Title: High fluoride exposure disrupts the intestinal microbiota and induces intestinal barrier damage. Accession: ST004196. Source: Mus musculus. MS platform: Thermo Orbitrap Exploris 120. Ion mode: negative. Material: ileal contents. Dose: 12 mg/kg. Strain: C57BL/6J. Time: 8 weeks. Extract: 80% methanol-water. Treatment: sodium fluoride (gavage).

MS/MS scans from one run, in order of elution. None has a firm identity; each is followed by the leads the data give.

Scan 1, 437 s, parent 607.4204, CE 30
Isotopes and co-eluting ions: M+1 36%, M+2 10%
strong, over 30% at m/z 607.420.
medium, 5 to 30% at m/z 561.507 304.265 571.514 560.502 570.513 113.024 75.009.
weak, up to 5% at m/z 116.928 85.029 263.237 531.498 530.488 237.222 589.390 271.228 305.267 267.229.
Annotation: No confident match or formula.

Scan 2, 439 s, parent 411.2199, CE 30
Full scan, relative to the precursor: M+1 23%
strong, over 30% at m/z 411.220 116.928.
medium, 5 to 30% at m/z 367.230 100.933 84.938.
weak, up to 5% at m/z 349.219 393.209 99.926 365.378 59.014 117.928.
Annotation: Neutral losses: H2O to 393.209, CO2 to 367.230.

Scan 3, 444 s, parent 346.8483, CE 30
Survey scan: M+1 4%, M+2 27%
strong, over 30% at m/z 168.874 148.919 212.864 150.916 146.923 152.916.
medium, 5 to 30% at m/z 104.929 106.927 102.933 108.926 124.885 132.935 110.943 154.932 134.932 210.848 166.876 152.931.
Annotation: Reads as inorganic or metal-containing ion. (p = 0.80)

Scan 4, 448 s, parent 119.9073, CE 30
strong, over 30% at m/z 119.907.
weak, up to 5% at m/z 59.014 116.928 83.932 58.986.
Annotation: Reads as inorganic or metal-containing ion. (p = 0.65)

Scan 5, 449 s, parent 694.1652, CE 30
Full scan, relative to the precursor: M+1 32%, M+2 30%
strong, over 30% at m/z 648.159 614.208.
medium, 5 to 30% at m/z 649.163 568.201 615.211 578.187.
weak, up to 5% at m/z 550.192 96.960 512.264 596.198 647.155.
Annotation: Neutral losses: CH2O2 to 648.159, SO3 to 614.208.

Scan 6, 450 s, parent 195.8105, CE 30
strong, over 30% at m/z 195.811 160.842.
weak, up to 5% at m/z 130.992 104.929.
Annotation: Reads as inorganic or metal-containing ion. A better scan would help confirm this. (p = 0.78)

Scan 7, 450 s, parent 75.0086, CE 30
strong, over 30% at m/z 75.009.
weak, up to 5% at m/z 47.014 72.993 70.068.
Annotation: Tentatively Glycolic acid, O=C(O)CO or a related isomer (C2H4O3, [M-H]-).

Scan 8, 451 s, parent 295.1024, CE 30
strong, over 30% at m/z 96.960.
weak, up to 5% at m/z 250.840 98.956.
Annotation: Reads as inorganic or metal-containing ion. (p = 0.80) The spectrum may be mixed.

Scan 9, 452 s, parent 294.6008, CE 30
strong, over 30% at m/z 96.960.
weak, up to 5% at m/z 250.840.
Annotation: Reads as multiply charged ion. This ion alone may not settle the call. (p = 0.90)

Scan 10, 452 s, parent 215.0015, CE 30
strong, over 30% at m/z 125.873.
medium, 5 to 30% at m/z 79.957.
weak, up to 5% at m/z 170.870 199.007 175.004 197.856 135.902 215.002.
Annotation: Reads as inorganic or metal-containing ion. (p = 0.80)

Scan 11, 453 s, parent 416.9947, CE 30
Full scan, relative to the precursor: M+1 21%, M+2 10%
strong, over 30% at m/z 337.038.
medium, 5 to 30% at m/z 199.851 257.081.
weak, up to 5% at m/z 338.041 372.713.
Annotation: Ion C15H13O10S2-, likely [M-H]- of C15H14O10S2; structure open. (p = 0.86).
Fragment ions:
  m/z 337.038 C15H13O7S- (SO3 lost)

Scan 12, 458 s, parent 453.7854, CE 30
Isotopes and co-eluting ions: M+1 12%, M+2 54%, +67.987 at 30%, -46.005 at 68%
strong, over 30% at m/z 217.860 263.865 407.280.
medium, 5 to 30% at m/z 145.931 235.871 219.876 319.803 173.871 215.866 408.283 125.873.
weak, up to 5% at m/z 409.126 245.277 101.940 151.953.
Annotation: Reads as inorganic or metal-containing ion. (p = 0.80)

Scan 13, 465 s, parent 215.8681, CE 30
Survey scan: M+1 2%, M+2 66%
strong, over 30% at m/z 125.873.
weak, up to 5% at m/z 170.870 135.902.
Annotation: Reads as inorganic or metal-containing ion. (p = 0.80)

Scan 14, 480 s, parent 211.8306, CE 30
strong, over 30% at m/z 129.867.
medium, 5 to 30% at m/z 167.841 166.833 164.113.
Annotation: Reads as inorganic or metal-containing ion. (p = 0.80)
